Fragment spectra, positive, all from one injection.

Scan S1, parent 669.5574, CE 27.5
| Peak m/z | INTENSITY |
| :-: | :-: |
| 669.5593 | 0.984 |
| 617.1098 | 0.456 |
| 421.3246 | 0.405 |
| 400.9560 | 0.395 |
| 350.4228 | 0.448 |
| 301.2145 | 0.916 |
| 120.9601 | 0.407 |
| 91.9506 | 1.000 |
The ion is C45H74NaO2+. This ion alone may not settle the call. Some main peaks are unassigned, so the spectrum may be mixed. Retention time: 21.3 min.

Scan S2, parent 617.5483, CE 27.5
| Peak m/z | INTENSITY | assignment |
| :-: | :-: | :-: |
| 617.5458 | 0.499 | precursor |
| 163.9561 | 0.290 |  |
| 135.1172 | 0.478 | C10H15+ |
| 123.1174 | 0.547 | C9H15+ |
| 121.1018 | 0.431 | C9H13+ |
| 111.1177 | 0.281 | C8H15+ |
| 109.1017 | 0.878 | C8H13+ |
| 97.1013 | 0.898 | C7H13+ |
| 96.9982 | 0.292 |  |
| 95.0858 | 0.990 | C7H11+ |
| 91.9536 | 0.922 |  |
| 85.1016 | 0.306 | C6H13+ |
| 83.0857 | 0.954 | C6H11+ |
| 81.0704 | 1.000 | C6H9+ |
| 71.0858 | 0.645 | C5H11+ |
| 69.0703 | 0.793 | C5H9+ |
| 67.0546 | 0.427 | C5H7+ |
| 57.0702 | 0.588 | C4H9+ |
| 54.0283 | 0.263 |  |
Tentative composition C40H73O4+. Retention time: 21.3 min.

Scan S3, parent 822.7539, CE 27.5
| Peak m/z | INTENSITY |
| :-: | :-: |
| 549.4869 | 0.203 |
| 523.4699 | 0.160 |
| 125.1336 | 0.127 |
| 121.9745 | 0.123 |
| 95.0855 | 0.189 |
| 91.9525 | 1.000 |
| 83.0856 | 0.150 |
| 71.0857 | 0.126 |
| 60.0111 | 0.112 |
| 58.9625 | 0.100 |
Tentative composition C51H100NO6+. Some main peaks are unassigned, so the spectrum may be mixed. Retention time: 21.3 min.

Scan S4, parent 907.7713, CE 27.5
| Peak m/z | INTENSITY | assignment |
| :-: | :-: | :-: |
| 907.7750 | 1.000 | precursor |
| 878.2880 | 0.033 |  |
| 864.9642 | 0.032 |  |
| 651.5347 | 0.040 | C43H71O4+ |
| 634.5886 | 0.051 |  |
| 633.5726 | 0.042 |  |
| 627.5381 | 0.071 | C41H71O4+ |
| 625.5194 | 0.167 | C41H69O4+ |
| 623.5098 | 0.057 | C41H67O4+ |
| 608.5693 | 0.062 |  |
| 607.5591 | 0.092 |  |
| 606.5502 | 0.054 |  |
| 605.5475 | 0.065 | C39H73O4+ |
| 603.5339 | 0.127 | C39H71O4+ |
| 601.5249 | 0.076 | C39H69O4+ |
| 580.5343 | 0.050 |  |
| 579.5288 | 0.059 |  |
| 578.5276 | 0.050 |  |
| 577.5207 | 0.033 | C37H69O4+ |
| 567.5911 | 0.031 | C41H75+ |
| 265.2534 | 0.037 | C18H33O+ |
| 135.1172 | 0.038 | C10H15+ |
| 123.1175 | 0.049 | C9H15+ |
| 121.1020 | 0.062 | C9H13+ |
| 111.1173 | 0.043 | C8H15+ |
| 109.1019 | 0.105 | C8H13+ |
| 100.8639 | 0.058 |  |
| 97.1018 | 0.097 | C7H13+ |
| 95.0861 | 0.144 | C7H11+ |
| 91.9496 | 0.091 |  |
| 85.1018 | 0.046 | C6H13+ |
| 83.0859 | 0.111 | C6H11+ |
| 81.0703 | 0.117 | C6H9+ |
| 71.0859 | 0.047 | C5H11+ |
| 69.0703 | 0.042 | C5H9+ |
| 67.0546 | 0.054 | C5H7+ |
Ion C59H103O6+, likely [M+H]+ of C59H102O6; structure open. Retention time: 21.3 min.

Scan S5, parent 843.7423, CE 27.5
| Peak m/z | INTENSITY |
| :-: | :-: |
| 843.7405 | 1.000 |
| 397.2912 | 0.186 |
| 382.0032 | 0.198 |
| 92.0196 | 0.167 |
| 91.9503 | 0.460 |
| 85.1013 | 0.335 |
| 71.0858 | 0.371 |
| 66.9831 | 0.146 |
The ion is C52H100NaO6+. This ion alone may not settle the call. Retention time: 21.3 min.

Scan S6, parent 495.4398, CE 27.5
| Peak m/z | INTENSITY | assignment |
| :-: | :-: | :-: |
| 495.4439 | 0.856 | precursor |
| 425.2719 | 0.230 |  |
| 207.1546 | 0.244 |  |
| 183.1754 | 0.419 | C12H23O+ |
| 160.8730 | 0.231 |  |
| 109.1016 | 0.543 | C8H13+ |
| 95.0859 | 0.914 | C7H11+ |
| 91.9549 | 0.452 |  |
| 91.9487 | 0.678 |  |
| 85.1014 | 0.786 | C6H13+ |
| 83.0856 | 0.232 | C6H11+ |
| 81.0702 | 0.475 | C6H9+ |
| 71.0858 | 0.914 | C5H11+ |
| 69.0701 | 0.233 | C5H9+ |
| 58.9086 | 0.180 |  |
| 57.0703 | 1.000 | C4H9+ |
| 54.0545 | 0.178 |  |
Tentative composition C31H59O4+. Retention time: 21.3 min.

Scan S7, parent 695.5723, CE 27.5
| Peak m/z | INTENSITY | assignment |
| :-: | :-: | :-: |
| 695.5750 | 0.582 | precursor |
| 369.3528 | 0.096 |  |
| 352.0477 | 0.023 |  |
| 327.2302 | 1.000 | C20H32NaO2+ |
| 256.8134 | 0.025 |  |
| 161.1333 | 0.051 | C12H17+ |
| 149.1333 | 0.046 | C11H17+ |
| 147.1175 | 0.049 | C11H15+ |
| 95.0859 | 0.034 |  |
| 91.9516 | 0.188 |  |
| 65.9673 | 0.022 |  |
| 57.0708 | 0.020 |  |
Probably CE 20:4, C47H76O2, as [M+Na]+. Retention time: 21.3 min.

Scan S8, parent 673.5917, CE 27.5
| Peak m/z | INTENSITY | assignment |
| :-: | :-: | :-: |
| 673.5939 | 1.000 | precursor |
| 411.3293 | 0.141 | C28H43O2+ |
| 397.3099 | 0.166 | C27H41O2+ |
| 385.3129 | 0.242 | C26H41O2+ |
| 369.3525 | 0.209 | C27H45+ |
| 229.1956 | 0.150 | C17H25+ |
| 193.1961 | 0.184 | C14H25+ |
| 189.1645 | 0.139 | C14H21+ |
| 175.1491 | 0.178 | C13H19+ |
| 163.1484 | 0.250 | C12H19+ |
| 161.1331 | 0.202 | C12H17+ |
| 159.1174 | 0.150 | C12H15+ |
| 151.1486 | 0.135 | C11H19+ |
| 149.1329 | 0.277 | C11H17+ |
| 147.1171 | 0.215 | C11H15+ |
| 145.1018 | 0.222 | C11H13+ |
| 137.1329 | 0.260 | C10H17+ |
| 135.1174 | 0.284 | C10H15+ |
| 133.1017 | 0.191 | C10H13+ |
| 131.0860 | 0.179 | C10H11+ |
| 123.1172 | 0.228 | C9H15+ |
| 121.1015 | 0.278 | C9H13+ |
| 119.0862 | 0.152 | C9H11+ |
| 111.1174 | 0.144 | C8H15+ |
| 109.1016 | 0.467 | C8H13+ |
| 107.0860 | 0.314 | C8H11+ |
| 105.0703 | 0.144 | C8H9+ |
| 97.1015 | 0.195 | C7H13+ |
| 95.0858 | 0.611 | C7H11+ |
| 93.0700 | 0.254 | C7H9+ |
| 91.9512 | 0.391 |  |
| 83.0859 | 0.194 | C6H11+ |
| 81.0702 | 0.884 | C6H9+ |
| 71.0858 | 0.145 | C5H11+ |
| 69.0703 | 0.185 | C5H9+ |
| 67.0546 | 0.159 | C5H7+ |
Probably CE 20:4, C47H76O2, as [M+H]+. Retention time: 21.4 min.

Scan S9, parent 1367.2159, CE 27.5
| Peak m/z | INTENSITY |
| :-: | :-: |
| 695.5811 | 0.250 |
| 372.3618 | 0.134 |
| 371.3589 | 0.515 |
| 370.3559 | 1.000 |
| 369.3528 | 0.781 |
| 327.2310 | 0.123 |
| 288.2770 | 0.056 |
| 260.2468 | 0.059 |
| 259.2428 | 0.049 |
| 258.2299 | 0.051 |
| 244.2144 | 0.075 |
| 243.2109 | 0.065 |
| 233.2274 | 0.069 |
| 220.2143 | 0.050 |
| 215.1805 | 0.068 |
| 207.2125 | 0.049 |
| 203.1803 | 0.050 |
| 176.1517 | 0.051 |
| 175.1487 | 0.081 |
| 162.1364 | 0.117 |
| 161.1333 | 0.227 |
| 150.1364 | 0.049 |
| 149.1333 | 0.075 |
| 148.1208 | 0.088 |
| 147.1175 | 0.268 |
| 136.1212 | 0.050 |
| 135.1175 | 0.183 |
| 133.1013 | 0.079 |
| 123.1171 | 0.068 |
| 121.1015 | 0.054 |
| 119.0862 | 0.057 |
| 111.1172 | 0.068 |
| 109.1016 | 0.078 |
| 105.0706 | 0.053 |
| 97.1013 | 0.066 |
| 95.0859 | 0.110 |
Not annotated. Retention time: 21.4 min.

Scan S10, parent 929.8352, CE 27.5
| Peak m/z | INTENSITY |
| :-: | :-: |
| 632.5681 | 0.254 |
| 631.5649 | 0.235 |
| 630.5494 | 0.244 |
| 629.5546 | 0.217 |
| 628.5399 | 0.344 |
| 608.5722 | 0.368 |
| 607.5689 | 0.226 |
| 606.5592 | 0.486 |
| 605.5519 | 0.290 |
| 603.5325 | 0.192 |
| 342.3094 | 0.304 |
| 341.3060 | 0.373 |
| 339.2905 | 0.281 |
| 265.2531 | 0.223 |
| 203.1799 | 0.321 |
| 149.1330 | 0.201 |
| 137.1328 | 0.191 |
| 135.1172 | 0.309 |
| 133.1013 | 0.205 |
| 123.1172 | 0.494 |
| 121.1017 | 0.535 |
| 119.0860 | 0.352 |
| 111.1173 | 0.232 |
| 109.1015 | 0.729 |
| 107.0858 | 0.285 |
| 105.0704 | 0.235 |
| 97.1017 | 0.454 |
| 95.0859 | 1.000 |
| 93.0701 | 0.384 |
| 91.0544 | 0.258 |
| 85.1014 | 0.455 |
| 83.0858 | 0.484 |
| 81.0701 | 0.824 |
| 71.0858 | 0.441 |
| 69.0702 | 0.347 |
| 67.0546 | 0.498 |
The ion is C59H110NO6+. Likely class: Glycerolipids. The selected precursor is its M+1 isotope peak. Retention time: 21.4 min.

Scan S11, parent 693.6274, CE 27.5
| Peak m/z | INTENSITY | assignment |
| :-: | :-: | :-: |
| 667.1570 | 0.092 |  |
| 571.1436 | 0.089 |  |
| 372.3630 | 0.601 | C26H46N+ |
| 371.3592 | 1.000 |  |
| 370.3559 | 0.724 |  |
| 369.3524 | 0.321 | C27H45+ |
| 258.2282 | 0.093 |  |
| 247.2427 | 0.085 | C18H31+ |
| 244.2150 | 0.164 |  |
| 243.2114 | 0.109 | C18H27+ |
| 203.1808 | 0.094 | C15H23+ |
| 176.1518 | 0.109 |  |
| 175.1492 | 0.138 | C13H19+ |
| 162.1361 | 0.203 |  |
| 161.1330 | 0.258 | C12H17+ |
| 150.1367 | 0.139 |  |
| 149.1333 | 0.130 | C11H17+ |
| 148.1207 | 0.258 |  |
| 147.1173 | 0.360 | C11H15+ |
| 136.1208 | 0.118 |  |
| 135.1174 | 0.318 | C10H15+ |
| 133.1017 | 0.089 | C10H13+ |
| 123.1172 | 0.136 | C9H15+ |
| 122.1041 | 0.095 |  |
| 111.1172 | 0.163 | C8H15+ |
| 110.1048 | 0.107 |  |
| 109.1015 | 0.249 | C8H13+ |
| 97.1013 | 0.164 | C7H13+ |
| 96.0892 | 0.145 |  |
| 95.0857 | 0.197 | C7H11+ |
| 91.9538 | 0.320 |  |
| 91.9476 | 0.189 |  |
| 83.0857 | 0.129 | C6H11+ |
| 81.0702 | 0.184 | C6H9+ |
| 71.0858 | 0.173 | C5H11+ |
| 57.0702 | 0.102 | C4H9+ |
Tentative composition C46H81N2O2+. This ion alone may not settle the call. Retention time: 21.4 min.

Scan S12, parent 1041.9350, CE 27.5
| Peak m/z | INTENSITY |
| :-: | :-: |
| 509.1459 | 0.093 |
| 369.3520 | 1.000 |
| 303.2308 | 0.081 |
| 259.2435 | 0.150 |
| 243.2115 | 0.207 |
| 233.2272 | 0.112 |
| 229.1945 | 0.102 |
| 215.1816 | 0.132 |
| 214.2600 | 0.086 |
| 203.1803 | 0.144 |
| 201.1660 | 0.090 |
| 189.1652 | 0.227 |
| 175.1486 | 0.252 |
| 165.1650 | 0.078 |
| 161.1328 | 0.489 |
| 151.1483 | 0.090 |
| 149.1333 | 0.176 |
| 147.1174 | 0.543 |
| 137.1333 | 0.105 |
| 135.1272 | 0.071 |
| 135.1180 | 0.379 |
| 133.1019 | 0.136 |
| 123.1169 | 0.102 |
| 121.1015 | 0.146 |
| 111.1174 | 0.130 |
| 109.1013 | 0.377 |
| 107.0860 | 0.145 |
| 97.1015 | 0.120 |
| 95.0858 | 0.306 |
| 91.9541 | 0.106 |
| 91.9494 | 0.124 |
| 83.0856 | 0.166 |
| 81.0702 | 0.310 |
Unassigned. Retention time: 21.4 min.

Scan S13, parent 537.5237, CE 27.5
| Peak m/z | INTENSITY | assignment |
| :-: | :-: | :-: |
| 537.5185 | 0.081 |  |
| 530.7698 | 0.025 |  |
| 293.9422 | 0.022 |  |
| 195.0842 | 0.022 |  |
| 109.1017 | 0.027 |  |
| 99.1173 | 0.076 | C7H15+ |
| 97.1019 | 0.022 |  |
| 95.0858 | 0.040 |  |
| 91.9517 | 0.144 |  |
| 85.1015 | 0.725 | C6H13+ |
| 83.0859 | 0.041 | C6H11+ |
| 81.0701 | 0.041 | C6H9+ |
| 71.0858 | 1.000 | C5H11+ |
| 69.0704 | 0.029 |  |
| 57.0704 | 0.940 | C4H9+ |
| 57.0340 | 0.374 | C3H5O+ |
| 55.0547 | 0.021 |  |
Tentative composition C35H69O3+. Retention time: 21.4 min.

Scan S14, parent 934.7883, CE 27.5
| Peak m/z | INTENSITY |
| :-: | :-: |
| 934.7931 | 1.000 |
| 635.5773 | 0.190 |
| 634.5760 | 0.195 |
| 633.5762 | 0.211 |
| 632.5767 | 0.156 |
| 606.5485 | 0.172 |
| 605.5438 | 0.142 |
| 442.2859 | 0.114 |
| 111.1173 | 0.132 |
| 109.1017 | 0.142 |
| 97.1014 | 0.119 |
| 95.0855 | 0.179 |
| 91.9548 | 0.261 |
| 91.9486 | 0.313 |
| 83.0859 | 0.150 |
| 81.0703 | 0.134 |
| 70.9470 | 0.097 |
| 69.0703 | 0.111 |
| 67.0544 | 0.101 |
Tentative composition C59H106NaO6+. The selected precursor is its M+1 isotope peak. Retention time: 21.4 min.

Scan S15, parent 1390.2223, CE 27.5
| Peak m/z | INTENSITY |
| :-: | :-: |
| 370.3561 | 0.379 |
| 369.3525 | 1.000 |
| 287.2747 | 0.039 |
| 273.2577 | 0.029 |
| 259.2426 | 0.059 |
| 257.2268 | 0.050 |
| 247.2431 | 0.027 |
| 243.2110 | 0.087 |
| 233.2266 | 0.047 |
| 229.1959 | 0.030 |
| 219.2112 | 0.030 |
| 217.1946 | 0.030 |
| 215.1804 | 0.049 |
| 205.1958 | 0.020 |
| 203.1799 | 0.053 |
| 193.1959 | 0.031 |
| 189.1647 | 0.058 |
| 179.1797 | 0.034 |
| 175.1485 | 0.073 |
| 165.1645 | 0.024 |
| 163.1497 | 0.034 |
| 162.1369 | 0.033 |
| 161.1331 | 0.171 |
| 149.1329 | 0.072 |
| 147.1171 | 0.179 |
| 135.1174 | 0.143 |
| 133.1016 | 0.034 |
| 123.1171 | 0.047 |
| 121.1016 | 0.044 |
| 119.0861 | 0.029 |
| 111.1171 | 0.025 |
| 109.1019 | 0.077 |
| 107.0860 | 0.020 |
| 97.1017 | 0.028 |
No annotation. Retention time: 21.4 min.

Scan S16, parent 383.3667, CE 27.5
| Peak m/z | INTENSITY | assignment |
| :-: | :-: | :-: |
| 383.3686 | 1.000 | precursor |
| 301.2896 | 0.048 | C22H37+ |
| 287.2740 | 0.041 | C21H35+ |
| 273.2580 | 0.058 | C20H33+ |
| 257.2268 | 0.068 | C19H29+ |
| 243.2114 | 0.090 | C18H27+ |
| 229.1953 | 0.058 | C17H25+ |
| 217.1959 | 0.045 | C16H25+ |
| 215.1801 | 0.101 | C16H23+ |
| 203.1798 | 0.071 | C15H23+ |
| 201.1647 | 0.061 | C15H21+ |
| 189.1642 | 0.087 | C14H21+ |
| 187.1484 | 0.033 | C14H19+ |
| 175.1486 | 0.144 | C13H19+ |
| 163.1487 | 0.066 | C12H19+ |
| 161.1329 | 0.247 | C12H17+ |
| 149.1329 | 0.117 | C11H17+ |
| 147.1172 | 0.320 | C11H15+ |
| 137.1332 | 0.046 | C10H17+ |
| 135.1172 | 0.211 | C10H15+ |
| 133.1016 | 0.065 | C10H13+ |
| 123.1172 | 0.094 | C9H15+ |
| 121.1014 | 0.084 | C9H13+ |
| 119.0858 | 0.043 | C9H11+ |
| 111.1171 | 0.051 | C8H15+ |
| 109.1016 | 0.172 | C8H13+ |
| 107.0858 | 0.055 | C8H11+ |
| 97.1015 | 0.087 | C7H13+ |
| 95.0858 | 0.170 | C7H11+ |
| 93.0702 | 0.034 | C7H9+ |
| 85.1014 | 0.043 | C6H13+ |
| 83.0858 | 0.071 | C6H11+ |
| 81.0701 | 0.125 | C6H9+ |
| 71.0858 | 0.066 | C5H11+ |
| 69.0702 | 0.048 | C5H9+ |
| 57.0703 | 0.069 | C4H9+ |
The ion is C28H47+. Likely class: Steroids and steroid derivatives. Retention time: 21.4 min.
Possible structures (probability): Campesterol, CC(C)C(C)CCC(C)C1CCC2C3CC=C4CC(O)CCC4(C)C3CCC12C as [M+H-H2O]+ 30% | 6alpha-hydroxycampestanol, CC(C)C(C)CCC(C)C1CCC2C3CC(O)C4CC(O)CCC4(C)C3CCC12C as [M+H-2H2O]+ 4% | none of these 66%

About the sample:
MS platform: Thermo Q Exactive Orbitrap
Study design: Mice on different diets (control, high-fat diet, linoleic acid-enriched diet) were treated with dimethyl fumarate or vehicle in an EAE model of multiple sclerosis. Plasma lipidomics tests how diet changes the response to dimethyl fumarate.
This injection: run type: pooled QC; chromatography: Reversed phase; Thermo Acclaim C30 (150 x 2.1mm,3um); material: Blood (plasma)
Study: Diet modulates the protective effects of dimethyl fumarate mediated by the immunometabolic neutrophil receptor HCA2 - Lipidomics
